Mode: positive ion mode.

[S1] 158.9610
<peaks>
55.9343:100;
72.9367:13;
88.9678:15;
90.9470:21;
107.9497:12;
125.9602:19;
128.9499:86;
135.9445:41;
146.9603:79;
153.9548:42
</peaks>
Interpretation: Likely inorganic or metal-containing ion. Estimated probability 0.80. Retention time: 432 s.

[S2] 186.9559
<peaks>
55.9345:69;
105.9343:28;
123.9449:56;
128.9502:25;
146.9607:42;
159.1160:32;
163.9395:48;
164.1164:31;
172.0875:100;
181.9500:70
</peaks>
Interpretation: Likely inorganic or metal-containing ion. Estimated probability 0.80. Retention time: 434 s.

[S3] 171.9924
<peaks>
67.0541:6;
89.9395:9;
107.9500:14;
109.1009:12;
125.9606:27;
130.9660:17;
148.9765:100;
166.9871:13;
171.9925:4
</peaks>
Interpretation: Likely inorganic or metal-containing ion. Estimated probability 0.80. Retention time: 437 s.

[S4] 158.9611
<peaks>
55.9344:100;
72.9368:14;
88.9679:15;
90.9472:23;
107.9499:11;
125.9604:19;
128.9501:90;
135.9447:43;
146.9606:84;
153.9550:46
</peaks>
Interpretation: Likely inorganic or metal-containing ion. Estimated probability 0.80. Retention time: 437 s.

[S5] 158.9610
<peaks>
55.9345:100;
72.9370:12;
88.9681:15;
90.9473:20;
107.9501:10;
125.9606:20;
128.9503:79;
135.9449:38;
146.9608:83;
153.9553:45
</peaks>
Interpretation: Likely inorganic or metal-containing ion. Estimated probability 0.80. Retention time: 450 s.

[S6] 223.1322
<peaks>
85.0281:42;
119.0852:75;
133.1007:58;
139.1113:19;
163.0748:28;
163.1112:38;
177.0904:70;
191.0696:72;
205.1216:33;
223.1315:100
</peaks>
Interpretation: Likely formula C13H18O3 ([M+H]+, ion C13H19O3+). Estimated probability 0.85. Retention time: 455 s.
Peaks:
85.0281 = C4H5O2+
119.0852 = C9H11+
133.1007 = C10H13+ loss of C3H6O3
139.1113 = C9H15O+ loss of C4H4O2
163.0748 = C10H11O2+ loss of C3H8O
163.1112 = C11H15O+ loss of C2H4O2
177.0904 = C11H13O2+ loss of C2H6O
205.1216 = C13H17O2+ loss of H2O
223.1315 = C13H19O3+ (precursor)
Candidates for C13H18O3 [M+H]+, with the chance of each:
0.21 CC(=O)C=CC12OC1(C)C(=O)CCC2(C)C
0.04 CC(=O)C=CC12OC(C)=CC(CC1(C)C)O2
0.75 none of these

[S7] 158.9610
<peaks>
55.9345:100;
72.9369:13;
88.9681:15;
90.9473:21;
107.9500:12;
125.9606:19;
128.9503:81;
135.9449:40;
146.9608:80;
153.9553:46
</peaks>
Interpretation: Likely inorganic or metal-containing ion. Estimated probability 0.80. Retention time: 456 s.

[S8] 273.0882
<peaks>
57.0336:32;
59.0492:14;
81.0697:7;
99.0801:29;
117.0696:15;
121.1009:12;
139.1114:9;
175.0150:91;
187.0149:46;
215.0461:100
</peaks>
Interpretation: Tentative composition C12H18O5P+. This scan alone may not settle the call. Estimated probability 0.73. Retention time: 457 s.
Peaks:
57.0336 = C3H5O+
59.0492 = C3H7O+
81.0697 = C6H9+
99.0801 = C6H11O+
117.0696 = C9H9+
121.1009 = C9H13+
139.1114 = C9H15O+
175.0150 = C6H8O4P+ loss of C6H10O
187.0149 = C7H8O4P+ loss of C5H10O
215.0461 = C9H12O4P+ loss of C3H6O

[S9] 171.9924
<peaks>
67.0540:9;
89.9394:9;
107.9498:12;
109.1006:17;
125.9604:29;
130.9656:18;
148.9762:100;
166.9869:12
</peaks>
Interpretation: Likely inorganic or metal-containing ion. Estimated probability 0.80. Retention time: 460 s.

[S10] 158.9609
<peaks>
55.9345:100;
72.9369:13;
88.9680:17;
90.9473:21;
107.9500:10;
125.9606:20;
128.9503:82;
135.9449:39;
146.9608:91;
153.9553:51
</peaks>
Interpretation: Likely inorganic or metal-containing ion. Estimated probability 0.80. Retention time: 462 s.

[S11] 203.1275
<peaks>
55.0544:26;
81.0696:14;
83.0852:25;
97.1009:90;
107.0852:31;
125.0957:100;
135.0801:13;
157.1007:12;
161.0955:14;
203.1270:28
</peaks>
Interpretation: [M+H]+ of C10H18O4; best candidate, uncertain: COC(=O)CCCCCCCC(=O)O. Estimated probability 0.64. Retention time: 466 s.
Peaks:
55.0544 = C4H7+
81.0696 = C6H9+
83.0852 = C6H11+
97.1009 = C7H13+
107.0852 = C8H11+ loss of C2H8O4
125.0957 = C8H13O+ loss of C2H6O3
135.0801 = C9H11O+ loss of CH8O3
203.1270 = C10H19O4+ (precursor)
Candidates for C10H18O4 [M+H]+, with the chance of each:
0.64 COC(=O)CCCCCCCC(=O)O
0.09 Sebacic acid, O=C(O)CCCCCCCCC(=O)O
0.27 none of these

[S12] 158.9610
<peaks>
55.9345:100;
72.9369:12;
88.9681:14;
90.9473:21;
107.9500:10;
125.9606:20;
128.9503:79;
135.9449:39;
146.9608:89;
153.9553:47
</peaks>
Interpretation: Likely inorganic or metal-containing ion. Estimated probability 0.80. Retention time: 468 s.

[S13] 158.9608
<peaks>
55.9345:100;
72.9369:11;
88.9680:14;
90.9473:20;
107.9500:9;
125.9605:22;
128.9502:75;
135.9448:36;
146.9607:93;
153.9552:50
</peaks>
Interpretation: Likely inorganic or metal-containing ion. Estimated probability 0.80. Retention time: 474 s.

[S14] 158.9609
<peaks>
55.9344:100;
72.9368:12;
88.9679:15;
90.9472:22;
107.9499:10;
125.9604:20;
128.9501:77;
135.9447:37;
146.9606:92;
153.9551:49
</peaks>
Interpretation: Likely inorganic or metal-containing ion. Estimated probability 0.80. Retention time: 480 s.

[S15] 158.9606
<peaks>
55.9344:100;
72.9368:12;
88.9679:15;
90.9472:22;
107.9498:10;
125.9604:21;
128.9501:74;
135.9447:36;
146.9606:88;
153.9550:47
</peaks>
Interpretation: Likely inorganic or metal-containing ion. Estimated probability 0.80. Retention time: 486 s.

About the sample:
Source given for the study: environmental samples
Study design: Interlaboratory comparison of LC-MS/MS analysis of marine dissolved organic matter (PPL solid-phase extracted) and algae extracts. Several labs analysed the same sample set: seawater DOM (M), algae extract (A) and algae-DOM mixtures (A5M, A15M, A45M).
Sample metadata: material: algae extract; extract: PPL solid-phase extraction; method: laboratory 16
Study: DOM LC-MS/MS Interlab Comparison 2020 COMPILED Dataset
